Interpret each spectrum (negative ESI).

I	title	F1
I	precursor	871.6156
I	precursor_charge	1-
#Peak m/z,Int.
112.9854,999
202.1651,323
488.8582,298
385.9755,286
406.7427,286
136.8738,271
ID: Ion formula probably C45H89N2NaO10P-. Another ion of the same compound would help confirm this. Observed at 811 s. Collision energy 30.

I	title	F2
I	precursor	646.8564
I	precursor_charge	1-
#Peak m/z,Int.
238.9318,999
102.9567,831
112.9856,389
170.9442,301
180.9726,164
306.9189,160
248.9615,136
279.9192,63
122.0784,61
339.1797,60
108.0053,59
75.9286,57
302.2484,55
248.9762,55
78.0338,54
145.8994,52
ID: Likely inorganic or metal-containing ion. (p = 0.80). Observed at 811 s. Collision energy 30.

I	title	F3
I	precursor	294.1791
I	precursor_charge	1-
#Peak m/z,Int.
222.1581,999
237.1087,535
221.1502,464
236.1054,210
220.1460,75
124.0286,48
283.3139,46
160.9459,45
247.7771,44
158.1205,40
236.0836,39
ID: Ion formula C17H25O4-; adduct and structure open. What was isolated is the M+1 isotope of that ion. Observed at 811 s. Collision energy 30.

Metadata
Sample origin: Helicoverpa armigera
Mass spectrometer: Thermo Fusion Tribrid Orbitrap
Treatment: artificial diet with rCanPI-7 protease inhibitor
Material: whole larvae
Time: late response (48 h)
Medium: artificial diet
Method: negative mode
Sample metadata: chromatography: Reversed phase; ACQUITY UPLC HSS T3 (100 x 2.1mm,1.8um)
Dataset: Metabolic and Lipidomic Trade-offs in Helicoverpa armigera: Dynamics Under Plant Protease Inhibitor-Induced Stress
